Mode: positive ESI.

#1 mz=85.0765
(58.0658,14.6) "C3H8N+ loss of HCN"
(62.0586,1.7)
(68.0501,15.2) "C4H6N+ loss of NH3"
(85.0766,100.0) "C4H9N2+ precursor"
Best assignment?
Ion formula probably C4H9N2+. It comes off at 22.1 min.

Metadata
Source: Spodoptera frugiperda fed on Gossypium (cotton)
Acquired on: Q Exactive
Preparation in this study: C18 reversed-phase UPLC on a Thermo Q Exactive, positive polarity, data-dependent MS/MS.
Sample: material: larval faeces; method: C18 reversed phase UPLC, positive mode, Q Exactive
Data set: Massive Cotton pos gutcontent faeces
Accession: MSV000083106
